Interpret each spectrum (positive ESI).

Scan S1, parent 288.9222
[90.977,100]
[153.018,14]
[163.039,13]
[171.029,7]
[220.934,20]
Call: Reads as inorganic or metal-containing ion. (p = 0.80). It comes off at 0.4 min.

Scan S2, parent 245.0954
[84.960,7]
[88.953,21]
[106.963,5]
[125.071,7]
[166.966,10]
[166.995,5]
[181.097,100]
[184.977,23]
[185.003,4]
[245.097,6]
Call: Likely formula C10H16N2O3S ([M+H]+, ion C10H17N2O3S+). Likely class: Carboxylic acids and derivatives. (p = 0.80). It comes off at 0.5 min.
Ranked candidates for C10H16N2O3S [M+H]+: Cyclo(L-Pro-OMet), C[S+]([O-])CCC1NC(=O)C2CCCN2C1=O, p=0.21; CS(=O)CCN1CC(=O)N2CCCC2C1=O, p=0.04; not listed, p=0.75
Peaks: 245.097: precursor; 181.097: C9H13N2O2+ (CH4OS lost); 125.071: C6H9N2O+

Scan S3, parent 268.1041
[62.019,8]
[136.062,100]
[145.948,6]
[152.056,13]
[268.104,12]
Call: Likely formula C10H13N5O4 ([M+H]+, ion C10H14N5O4+). Likely class: Purine nucleosides. (p = 0.83). It comes off at 0.5 min.
Ranked candidates for C10H13N5O4 [M+H]+: Adenosine, Nc1ncnc2c1ncn2C1OC(CO)C(O)C1O, p=0.14; 2-(6-aminopurin-9-yl)-5-(hydroxymethyl)oxolane-2,3-diol, Nc1ncnc2c1ncn2C1(O)OC(CO)CC1O, p=0.04; not listed, p=0.82
Peaks: 268.104: precursor; 152.056: C5H6N5O+; 136.062: C5H6N5+

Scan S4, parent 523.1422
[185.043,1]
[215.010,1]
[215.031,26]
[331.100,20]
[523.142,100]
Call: [M+Na]+ of C22H28O13; probably COc1cc2ccc(=O)oc2cc1OC1OC(COC2OC(C)C(O)C(O)C2O)C(O)C(O)C1O or a near isomer. Likely class: Coumarins and derivatives. (p = 0.78). It comes off at 0.5 min.
Ranked candidates for C22H28O13 [M+Na]+: COc1cc2ccc(=O)oc2cc1OC1OC(COC2OC(C)C(O)C(O)C2O)C(O)C(O)C1O, p=0.46; COc1cc(OC2OC(COC3OC(C)C(O)C(O)C3O)C(O)C(O)C2O)c2oc(=O)ccc2c1, p=0.12; COc1cc2ccc(=O)oc2cc1OC1OC(CO)C(O)C(O)C1OC1OC(C)C(O)C(O)C1O, p=0.10; not listed, p=0.32
Peaks: 523.142: precursor; 331.100: C12H20NaO9+; 215.031: C10H8NaO4+; 185.043: C6H10NaO5+

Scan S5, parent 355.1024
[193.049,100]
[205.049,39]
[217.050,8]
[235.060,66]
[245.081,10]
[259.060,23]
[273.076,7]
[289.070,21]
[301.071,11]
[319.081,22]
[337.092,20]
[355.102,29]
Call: Tentatively Magnolioside, COc1cc2oc(=O)ccc2cc1OC1OC(CO)C(O)C(O)C1O or a related isomer (C16H18O9, [M+H]+). (p = 0.59). It comes off at 0.5 min.
Peaks: 355.102: precursor; 337.092: C16H17O8+ (H2O lost); 319.081: C16H15O7+ (2 H2O lost); 301.071: C16H13O6+ (3 H2O lost); 289.070: C15H13O6+ (CH6O3 lost); 273.076: C15H13O5+ (CH6O4 lost); 259.060: C14H11O5+ (C2H8O4 lost); 245.081: C14H13O4+; 235.060: C12H11O5+; 217.050: C12H9O4+; 205.049: C11H9O4+; 193.049: C10H9O4+

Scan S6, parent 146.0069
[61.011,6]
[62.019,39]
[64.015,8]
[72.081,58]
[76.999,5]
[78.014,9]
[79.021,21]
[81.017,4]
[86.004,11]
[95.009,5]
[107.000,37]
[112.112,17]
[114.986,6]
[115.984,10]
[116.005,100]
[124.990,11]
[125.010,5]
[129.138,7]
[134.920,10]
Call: Formula: undetermined. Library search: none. It comes off at 0.8 min.

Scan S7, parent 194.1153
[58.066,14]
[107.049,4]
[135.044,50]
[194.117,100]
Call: Likely formula C11H15NO2 ([M+H]+, ion C11H16NO2+). (p = 0.83). It comes off at 0.9 min.
Ranked candidates for C11H15NO2 [M+H]+: Butyl 4-aminobenzoate, CCCCOC(=O)c1ccc(N)cc1, p=0.28; pentyl pyridine-4-carboxylate, CCCCCOC(=O)c1ccncc1, p=0.05; not listed, p=0.67
Peaks: 194.117: precursor; 135.044: C8H7O2+ (C3H9N lost); 107.049: C7H7O+ (C4H9NO lost); 58.066: C3H8N+

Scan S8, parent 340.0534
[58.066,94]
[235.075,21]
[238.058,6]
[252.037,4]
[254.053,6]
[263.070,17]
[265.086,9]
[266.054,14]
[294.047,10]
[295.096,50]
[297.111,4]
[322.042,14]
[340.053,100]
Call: The ion is C18H11O7+. The selected precursor is its M+1 isotope peak. It comes off at 1.0 min.

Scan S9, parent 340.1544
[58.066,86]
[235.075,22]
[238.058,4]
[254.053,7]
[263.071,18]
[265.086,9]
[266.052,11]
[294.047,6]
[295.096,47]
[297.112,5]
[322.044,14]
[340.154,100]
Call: Likely formula C20H22NO4 ([M]+, ion C20H22NO4+). (p = 0.88). It comes off at 1.0 min.
Ranked candidates for C20H22NO4 [M]+: N-methylbulbocapnine, COc1ccc2c(c1O)-c1c3c(cc4c1C(C2)[N+](C)(C)CC4)OCO3, p=0.09; COc1cc2c(cc1O)C1Cc3cc4c(cc3C2C[N+]1(C)C)OCO4 (in silico), p=0.04; COc1cc2c(cc1O)C1C[N+](C)(C)C2Cc2cc3c(cc21)OCO3 (in silico), p=0.03; not listed, p=0.84
Peaks: 340.154: precursor; 297.112: C18H17O4+ (C2H5N lost); 295.096: C18H15O4+ (C2H7N lost); 265.086: C17H13O3+ (C3H9NO lost); 263.071: C17H11O3+ (C3H11NO lost); 235.075: C16H11O2+; 58.066: C3H8N+

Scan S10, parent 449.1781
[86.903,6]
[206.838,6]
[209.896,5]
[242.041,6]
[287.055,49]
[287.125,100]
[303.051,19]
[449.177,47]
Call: Best ion formula, uncertain: C21H30NaO9+. (p = 0.77). It comes off at 1.2 min.
Peaks: 449.177: precursor; 287.125: C15H20NaO4+

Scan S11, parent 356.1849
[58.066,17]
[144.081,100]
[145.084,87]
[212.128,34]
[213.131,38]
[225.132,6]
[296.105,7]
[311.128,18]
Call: Best ion formula, uncertain: C21H26NO4+. (p = 0.56). It comes off at 1.4 min.
Peaks: 311.128: C19H19O4+ (C2H7N lost); 212.128: C11H18NO3+; 144.081: C10H10N+; 58.066: C3H8N+

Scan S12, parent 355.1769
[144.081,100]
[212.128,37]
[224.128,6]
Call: Formula candidates: C19H23N4O3+ (score 0.89, explains 100%). The first would be C19H22N4O3 as [M+H]+. Assuming C19H23N4O3+: fragments: 224.128 C12H18NO3+, 212.128 C11H18NO3+, 144.081 C10H10N+. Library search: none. It comes off at 1.4 min.

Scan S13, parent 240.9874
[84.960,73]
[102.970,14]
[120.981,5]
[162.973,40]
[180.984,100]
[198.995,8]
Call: Reads as inorganic or metal-containing ion. This scan alone may not settle the call. (p = 0.78). It comes off at 1.5 min.

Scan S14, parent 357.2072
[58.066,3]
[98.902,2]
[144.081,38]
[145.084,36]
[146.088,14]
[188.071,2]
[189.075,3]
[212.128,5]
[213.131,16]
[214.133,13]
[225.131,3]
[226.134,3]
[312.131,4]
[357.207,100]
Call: Small ions: 144.081 C10H10N+, 58.066 C3H8N+. Formula: undetermined. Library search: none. It comes off at 1.5 min.

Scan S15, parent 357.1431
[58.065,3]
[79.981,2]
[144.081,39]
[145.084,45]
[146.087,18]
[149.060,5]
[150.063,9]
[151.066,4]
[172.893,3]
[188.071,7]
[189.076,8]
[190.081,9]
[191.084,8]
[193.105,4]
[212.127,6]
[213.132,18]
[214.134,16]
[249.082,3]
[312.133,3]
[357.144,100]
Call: Small ions: 144.081 C10H10N+, 58.065 C3H8N+. Formula: undetermined. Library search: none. It comes off at 1.6 min.

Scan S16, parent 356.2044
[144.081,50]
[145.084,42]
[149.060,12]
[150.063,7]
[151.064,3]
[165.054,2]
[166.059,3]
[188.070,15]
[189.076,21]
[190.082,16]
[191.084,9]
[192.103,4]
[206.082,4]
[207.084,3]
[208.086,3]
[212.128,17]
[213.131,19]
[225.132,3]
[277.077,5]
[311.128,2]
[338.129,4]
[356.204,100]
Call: Best ion formula, uncertain: C21H27N2O3+. The selected precursor is its M+1 isotope peak. It comes off at 1.6 min.

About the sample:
Mass spectrometer: Q Exactive
Study design: A library of natural product samples arranged in multi-well plates was profiled by LC-MS/MS in positive mode on a Q Exactive for GNPS spectral library building. No treatment comparison is designed.
Preparation in this study: Natural product library plates analysed by LC-MS/MS, Q Exactive, positive ionisation mode.
Method: Q Exactive, positive mode
Material: natural product library plate
Data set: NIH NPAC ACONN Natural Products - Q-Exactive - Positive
